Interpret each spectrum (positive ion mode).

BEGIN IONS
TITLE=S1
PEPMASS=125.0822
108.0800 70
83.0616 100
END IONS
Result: Best ion formula, uncertain: C5H9N4+. A better scan would help confirm this. Retention time: 10.0 min.

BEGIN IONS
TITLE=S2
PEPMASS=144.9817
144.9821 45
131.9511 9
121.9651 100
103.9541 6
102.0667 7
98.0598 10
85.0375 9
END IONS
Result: Best ion formula, uncertain: C2H7ClO3P+. A better scan would help confirm this. Much of the strong signal is not assigned to this ion. Retention time: 10.0 min.

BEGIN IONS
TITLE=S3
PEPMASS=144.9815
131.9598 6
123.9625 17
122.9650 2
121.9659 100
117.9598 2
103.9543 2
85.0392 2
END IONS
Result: Likely inorganic or metal-containing ion. Confidence 0.80. Retention time: 10.0 min.

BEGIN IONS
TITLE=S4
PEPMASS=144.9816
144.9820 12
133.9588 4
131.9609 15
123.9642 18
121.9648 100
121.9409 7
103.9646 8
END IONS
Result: Likely inorganic or metal-containing ion. Confidence 0.80. Retention time: 10.0 min.

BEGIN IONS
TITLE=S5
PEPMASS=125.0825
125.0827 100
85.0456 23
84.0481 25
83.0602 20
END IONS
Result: C5H9N4+; most likely C5H8N4 as [M+H]+. No structure assigned. Retention time: 10.0 min.

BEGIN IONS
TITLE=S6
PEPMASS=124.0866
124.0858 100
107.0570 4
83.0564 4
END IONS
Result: The ion is C6H10N3+. A better scan would help confirm this. Retention time: 9.9 min.

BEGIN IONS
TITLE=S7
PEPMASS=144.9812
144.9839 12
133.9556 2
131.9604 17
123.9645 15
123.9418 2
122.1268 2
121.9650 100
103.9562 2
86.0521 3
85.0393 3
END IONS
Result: Likely inorganic or metal-containing ion. Confidence 0.80. Retention time: 10.0 min.
